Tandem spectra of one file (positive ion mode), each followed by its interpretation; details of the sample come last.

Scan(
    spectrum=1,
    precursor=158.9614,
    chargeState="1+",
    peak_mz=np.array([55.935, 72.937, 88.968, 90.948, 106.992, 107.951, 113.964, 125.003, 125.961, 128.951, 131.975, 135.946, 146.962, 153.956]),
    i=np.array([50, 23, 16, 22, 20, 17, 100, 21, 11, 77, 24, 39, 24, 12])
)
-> Likely inorganic or metal-containing ion. Confidence 0.80. Retention time: 0.1 min.

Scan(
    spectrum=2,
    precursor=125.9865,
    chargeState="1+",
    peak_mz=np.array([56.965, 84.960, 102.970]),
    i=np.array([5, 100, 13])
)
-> Likely calcium adduct ion: CaC3H4NO2+. Confidence 0.65. Retention time: 0.1 min.

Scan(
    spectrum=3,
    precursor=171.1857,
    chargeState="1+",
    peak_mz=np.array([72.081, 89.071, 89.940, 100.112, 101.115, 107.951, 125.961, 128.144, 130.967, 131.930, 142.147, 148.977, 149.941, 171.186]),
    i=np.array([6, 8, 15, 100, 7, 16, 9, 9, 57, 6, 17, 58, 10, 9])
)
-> Ion formula C10H23N2+; adduct and structure open. This scan alone may not settle the call. Much of the strong signal is not assigned to this ion. Retention time: 0.1 min.

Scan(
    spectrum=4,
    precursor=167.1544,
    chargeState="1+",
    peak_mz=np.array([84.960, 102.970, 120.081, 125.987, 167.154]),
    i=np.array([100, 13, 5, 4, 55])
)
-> Ion formula probably C10H19N2+. The call may need more than this one scan. Much of the strong signal is not assigned to this ion. Retention time: 0.1 min.

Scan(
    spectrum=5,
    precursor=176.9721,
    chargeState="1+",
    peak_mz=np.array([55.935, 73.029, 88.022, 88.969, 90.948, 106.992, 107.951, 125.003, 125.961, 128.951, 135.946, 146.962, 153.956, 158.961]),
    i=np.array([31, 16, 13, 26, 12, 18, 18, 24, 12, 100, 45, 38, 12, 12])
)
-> Likely inorganic or metal-containing ion. Confidence 0.80. Retention time: 0.1 min.

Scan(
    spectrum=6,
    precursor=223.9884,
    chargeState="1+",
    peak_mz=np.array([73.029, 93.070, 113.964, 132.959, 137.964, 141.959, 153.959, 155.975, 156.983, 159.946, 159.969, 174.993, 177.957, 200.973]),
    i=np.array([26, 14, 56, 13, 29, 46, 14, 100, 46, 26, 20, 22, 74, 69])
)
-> Likely inorganic or metal-containing ion. Confidence 0.80. Retention time: 0.1 min.

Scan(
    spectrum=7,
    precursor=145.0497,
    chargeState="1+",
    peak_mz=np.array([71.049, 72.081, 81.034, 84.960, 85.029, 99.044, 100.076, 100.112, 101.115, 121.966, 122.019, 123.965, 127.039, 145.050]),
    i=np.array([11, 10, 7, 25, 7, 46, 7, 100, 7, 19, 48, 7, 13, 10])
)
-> Ion formula C6H9O4+; adduct and structure open. Much of the strong signal is not assigned to this ion. Retention time: 0.1 min.

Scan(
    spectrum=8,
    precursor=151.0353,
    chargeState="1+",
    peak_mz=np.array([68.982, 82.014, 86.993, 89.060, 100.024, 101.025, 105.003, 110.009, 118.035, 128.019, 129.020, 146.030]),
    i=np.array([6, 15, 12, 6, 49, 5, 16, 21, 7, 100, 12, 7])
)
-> Likely magnesium adduct ion: MgC5H7N2O2+. Confidence 0.79. Retention time: 0.1 min.

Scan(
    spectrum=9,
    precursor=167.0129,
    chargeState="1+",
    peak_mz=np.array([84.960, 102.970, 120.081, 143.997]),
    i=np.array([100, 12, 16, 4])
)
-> Likely inorganic or metal-containing ion. Confidence 0.80. Retention time: 0.1 min.

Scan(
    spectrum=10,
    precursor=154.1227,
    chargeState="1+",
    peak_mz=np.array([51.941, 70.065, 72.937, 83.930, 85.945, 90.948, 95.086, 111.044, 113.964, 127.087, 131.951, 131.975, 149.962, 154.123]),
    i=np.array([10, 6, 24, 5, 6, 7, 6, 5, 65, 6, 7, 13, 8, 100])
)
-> Likely inorganic or metal-containing ion. Confidence 0.80. Retention time: 0.1 min.

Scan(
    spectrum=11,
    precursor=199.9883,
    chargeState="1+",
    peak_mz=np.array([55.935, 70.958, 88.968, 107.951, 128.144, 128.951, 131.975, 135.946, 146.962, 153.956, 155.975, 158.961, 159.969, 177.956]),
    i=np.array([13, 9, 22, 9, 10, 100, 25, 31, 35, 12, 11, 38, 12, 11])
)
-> Likely inorganic or metal-containing ion. Confidence 0.80. Retention time: 0.1 min.

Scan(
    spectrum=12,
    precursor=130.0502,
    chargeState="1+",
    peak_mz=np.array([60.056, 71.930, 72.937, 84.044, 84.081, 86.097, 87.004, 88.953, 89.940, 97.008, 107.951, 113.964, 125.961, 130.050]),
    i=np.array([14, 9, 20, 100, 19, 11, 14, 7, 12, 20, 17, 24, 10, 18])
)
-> C5H8NO3+; most likely C5H7NO3 as [M+H]+. No structure assigned. Retention time: 0.1 min.

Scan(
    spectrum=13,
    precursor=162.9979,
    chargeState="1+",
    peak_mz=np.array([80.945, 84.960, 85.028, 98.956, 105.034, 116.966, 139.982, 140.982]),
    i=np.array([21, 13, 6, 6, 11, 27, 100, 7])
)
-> Likely inorganic or metal-containing ion. Confidence 0.80. Retention time: 0.1 min.

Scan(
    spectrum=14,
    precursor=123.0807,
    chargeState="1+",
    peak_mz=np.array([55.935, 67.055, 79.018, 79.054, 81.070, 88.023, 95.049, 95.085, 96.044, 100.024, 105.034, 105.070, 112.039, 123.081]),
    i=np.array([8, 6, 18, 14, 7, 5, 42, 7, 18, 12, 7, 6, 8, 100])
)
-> C8H11O+; most likely C8H10O as [M+H]+. No structure assigned. Confidence 0.83. Retention time: 0.1 min.
Possible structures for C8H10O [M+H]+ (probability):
- 1-Phenylethanol, CC(O)c1ccccc1: 0.12
- 2-Phenylethanol, OCCc1ccccc1: 0.05
- 2-Methylbenzyl alcohol, Cc1ccccc1CO: 0.05
- not listed: 0.78
Assigned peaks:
- 123.081: precursor
- 105.070: C8H9+ (H2O lost)
- 95.085: C7H11+ (CO lost)
- 95.049: C6H7O+ (C2H4 lost)
- 81.070: C6H9+ (C2H2O lost)
- 79.054: C6H7+ (C2H4O lost)
- 79.018: C5H3O+ (C3H8 lost)
- 67.055: C5H7+ (C3H4O lost)

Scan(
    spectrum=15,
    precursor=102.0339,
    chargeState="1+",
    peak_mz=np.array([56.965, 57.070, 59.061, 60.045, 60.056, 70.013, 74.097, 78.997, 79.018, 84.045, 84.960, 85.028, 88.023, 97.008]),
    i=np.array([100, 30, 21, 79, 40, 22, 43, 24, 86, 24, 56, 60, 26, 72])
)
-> Not annotated. Retention time: 0.1 min.

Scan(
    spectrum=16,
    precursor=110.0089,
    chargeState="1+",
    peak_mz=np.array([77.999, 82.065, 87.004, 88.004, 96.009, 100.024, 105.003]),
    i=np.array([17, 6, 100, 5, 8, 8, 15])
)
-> Likely magnesium adduct ion: MgC3H4NO2+. Confidence 0.94. Retention time: 0.1 min.

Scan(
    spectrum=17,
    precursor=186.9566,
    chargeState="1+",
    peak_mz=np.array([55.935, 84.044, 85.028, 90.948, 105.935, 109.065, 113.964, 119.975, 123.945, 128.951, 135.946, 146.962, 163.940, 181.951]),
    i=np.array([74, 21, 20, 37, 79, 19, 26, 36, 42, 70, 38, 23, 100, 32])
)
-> Likely inorganic or metal-containing ion. Confidence 0.80. Retention time: 0.2 min.

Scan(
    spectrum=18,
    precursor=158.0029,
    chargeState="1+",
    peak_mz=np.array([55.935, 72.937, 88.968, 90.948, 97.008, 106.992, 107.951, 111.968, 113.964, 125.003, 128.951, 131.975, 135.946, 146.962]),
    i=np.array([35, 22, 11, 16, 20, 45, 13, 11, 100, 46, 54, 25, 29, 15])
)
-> Likely inorganic or metal-containing ion. Confidence 0.80. Retention time: 0.2 min.

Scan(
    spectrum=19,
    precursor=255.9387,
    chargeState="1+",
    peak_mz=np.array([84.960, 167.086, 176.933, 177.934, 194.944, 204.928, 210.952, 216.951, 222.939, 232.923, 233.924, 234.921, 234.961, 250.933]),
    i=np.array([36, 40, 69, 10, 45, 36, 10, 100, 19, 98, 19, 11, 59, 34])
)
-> Likely inorganic or metal-containing ion. Confidence 0.80. Retention time: 0.2 min.

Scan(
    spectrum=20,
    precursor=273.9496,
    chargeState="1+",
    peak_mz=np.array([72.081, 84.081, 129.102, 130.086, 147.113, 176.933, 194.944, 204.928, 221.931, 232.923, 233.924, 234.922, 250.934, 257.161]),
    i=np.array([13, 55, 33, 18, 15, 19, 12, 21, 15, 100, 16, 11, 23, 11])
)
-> Likely inorganic or metal-containing ion. Confidence 0.80. Retention time: 0.2 min.

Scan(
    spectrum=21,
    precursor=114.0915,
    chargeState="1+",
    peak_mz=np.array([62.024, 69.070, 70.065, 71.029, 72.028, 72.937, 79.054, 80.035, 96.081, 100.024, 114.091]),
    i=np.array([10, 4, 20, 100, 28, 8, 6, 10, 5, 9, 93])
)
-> Ion formula probably C6H12NO+. Possibly formed in the source. Much of the strong signal is not assigned to this ion. Retention time: 0.2 min.

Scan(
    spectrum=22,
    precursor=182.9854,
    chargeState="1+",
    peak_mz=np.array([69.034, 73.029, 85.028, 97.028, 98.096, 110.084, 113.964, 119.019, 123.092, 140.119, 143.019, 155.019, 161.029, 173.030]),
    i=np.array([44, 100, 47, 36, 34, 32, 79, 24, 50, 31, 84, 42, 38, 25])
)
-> Likely inorganic or metal-containing ion. This scan alone may not settle the call. Confidence 0.78. Retention time: 0.2 min.

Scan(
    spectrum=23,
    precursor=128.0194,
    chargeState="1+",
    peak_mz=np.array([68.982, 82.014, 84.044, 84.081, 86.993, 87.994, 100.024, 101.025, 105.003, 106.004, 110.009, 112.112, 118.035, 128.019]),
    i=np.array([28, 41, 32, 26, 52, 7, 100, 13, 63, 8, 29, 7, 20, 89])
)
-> Likely magnesium adduct ion: MgC3H6NO3+. Confidence 0.73. Retention time: 0.2 min.

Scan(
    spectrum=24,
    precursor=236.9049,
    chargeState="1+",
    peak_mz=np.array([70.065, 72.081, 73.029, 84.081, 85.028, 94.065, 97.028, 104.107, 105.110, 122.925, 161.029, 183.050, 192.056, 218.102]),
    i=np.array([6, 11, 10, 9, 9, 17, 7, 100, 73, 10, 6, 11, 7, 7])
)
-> No annotation. Retention time: 0.2 min.

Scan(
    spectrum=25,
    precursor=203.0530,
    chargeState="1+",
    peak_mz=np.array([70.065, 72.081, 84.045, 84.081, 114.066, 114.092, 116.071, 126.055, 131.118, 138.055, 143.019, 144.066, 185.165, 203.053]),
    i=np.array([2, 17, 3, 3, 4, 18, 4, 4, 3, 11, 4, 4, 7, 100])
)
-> Small ions: 138.055 C7H8NO2+, 126.055 C6H8NO2+, 84.045 C4H6NO+. Retention time: 0.2 min.

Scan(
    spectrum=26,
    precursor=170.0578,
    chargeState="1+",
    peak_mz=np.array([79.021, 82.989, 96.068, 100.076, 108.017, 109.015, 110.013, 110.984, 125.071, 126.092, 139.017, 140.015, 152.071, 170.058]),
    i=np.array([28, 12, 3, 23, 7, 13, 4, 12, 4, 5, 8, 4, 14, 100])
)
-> Ion formula probably C6H13KNO2+. Another ion of the same compound would help confirm this. Retention time: 0.3 min.

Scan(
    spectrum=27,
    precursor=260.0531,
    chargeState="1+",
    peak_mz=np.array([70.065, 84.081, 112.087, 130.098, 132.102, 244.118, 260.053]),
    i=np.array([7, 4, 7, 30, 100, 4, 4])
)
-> C8H15KNO6+; most likely C8H15NO6 as [M+K]+. No structure assigned. Another ion of the same compound would help confirm this. Confidence 0.78. Retention time: 0.3 min.
Assigned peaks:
- 260.053: precursor
- 132.102: C6H14NO2+ (C2HKO4 lost)
- 84.081: C5H10N+ (C3H5KO6 lost)
- 70.065: C4H8N+ (C4H7KO6 lost)

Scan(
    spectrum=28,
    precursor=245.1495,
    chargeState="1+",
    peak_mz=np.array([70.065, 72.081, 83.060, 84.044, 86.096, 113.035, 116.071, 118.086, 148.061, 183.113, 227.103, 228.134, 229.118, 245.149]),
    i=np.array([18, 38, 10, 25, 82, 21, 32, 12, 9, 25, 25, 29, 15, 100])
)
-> C11H21N2O4+; most likely C11H20N2O4 as [M+H]+. No structure assigned. Likely class: Carboxylic acids and derivatives. Confidence 0.75. Retention time: 0.3 min.
Assigned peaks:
- 245.149: precursor
- 229.118: C10H17N2O4+ (CH4 lost)
- 183.113: C9H15N2O2+ (C2H6O2 lost)
- 148.061: C5H10NO4+ (C6H11N lost)
- 118.086: C5H12NO2+ (C6H9NO2 lost)
- 116.071: C5H10NO2+ (C6H11NO2 lost)
- 113.035: C4H5N2O2+ (C7H16O2 lost)
- 86.096: C5H12N+ (C6H9NO4 lost)
- 84.044: C4H6NO+ (C7H15NO3 lost)
- 83.060: C4H7N2+ (C7H14O4 lost)
- 72.081: C4H10N+ (C7H11NO4 lost)
- 70.065: C4H8N+ (C7H13NO4 lost)

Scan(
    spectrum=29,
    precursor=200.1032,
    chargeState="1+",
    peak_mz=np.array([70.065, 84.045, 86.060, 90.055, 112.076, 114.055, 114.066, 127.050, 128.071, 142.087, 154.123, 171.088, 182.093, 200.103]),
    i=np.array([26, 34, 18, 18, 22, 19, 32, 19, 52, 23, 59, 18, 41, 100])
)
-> C8H14N3O3+; most likely C8H13N3O3 as [M+H]+. No structure assigned. Confidence 0.70. Retention time: 0.4 min.
Assigned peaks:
- 200.103: precursor
- 182.093: C8H12N3O2+ (H2O lost)
- 142.087: C7H12NO2+ (CH2N2O lost)
- 128.071: C6H10NO2+ (C2H4N2O lost)
- 127.050: C5H7N2O2+ (C3H7NO lost)
- 114.066: C4H8N3O+ (C4H6O2 lost)
- 114.055: C5H8NO2+ (C3H6N2O lost)
- 112.076: C6H10NO+ (C2H4N2O2 lost)
- 90.055: C3H8NO2+ (C5H6N2O lost)
- 86.060: C4H8NO+ (C4H6N2O2 lost)
- 84.045: C4H6NO+ (C4H8N2O2 lost)
- 70.065: C4H8N+ (C4H6N2O3 lost)
